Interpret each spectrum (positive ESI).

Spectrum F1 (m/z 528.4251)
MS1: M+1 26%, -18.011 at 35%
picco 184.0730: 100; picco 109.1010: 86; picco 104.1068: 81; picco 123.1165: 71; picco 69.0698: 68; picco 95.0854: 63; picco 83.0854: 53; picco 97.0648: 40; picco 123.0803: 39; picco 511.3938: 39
Fragments with one fitting formula: 109.1010 C8H13+, 104.1068 C5H14NO+, 95.0854 C7H11+, 83.0854 C6H11+, 69.0698 C5H9+. Often a marker: 104.1068 (choline); isomers are possible. Retention 340 s. CE 32.

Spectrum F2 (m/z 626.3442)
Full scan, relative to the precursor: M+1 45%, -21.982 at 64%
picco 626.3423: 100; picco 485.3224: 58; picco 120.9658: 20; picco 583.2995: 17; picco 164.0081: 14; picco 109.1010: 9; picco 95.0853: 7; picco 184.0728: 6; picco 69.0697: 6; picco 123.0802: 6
Neutral losses: C2H8NO4P to 485.3224. Fragments with one fitting formula: 109.1010 C8H13+, 95.0853 C7H11+, 69.0697 C5H9+. Retention 345 s. CE 32.

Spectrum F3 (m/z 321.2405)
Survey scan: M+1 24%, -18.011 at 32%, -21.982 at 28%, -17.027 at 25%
picco 321.2399: 100 C20H33O3+ precursor; picco 109.1010: 7 C8H13+; picco 123.0801: 5; picco 95.0852: 5 C7H11+; picco 69.0698: 4 C5H9+; picco 213.1297: 3; picco 81.0697: 3 C6H9+; picco 123.1167: 3; picco 121.1010: 3; picco 83.0851: 2 C6H11+
Composition C20H33O3+; not identified further. A better scan would help confirm this. Retention 354 s. CE 32.

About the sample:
Source: Mus musculus
Acquired on: Thermo Q Exactive HF hybrid Orbitrap
Material: liver
Medium: standard chow diet
Title: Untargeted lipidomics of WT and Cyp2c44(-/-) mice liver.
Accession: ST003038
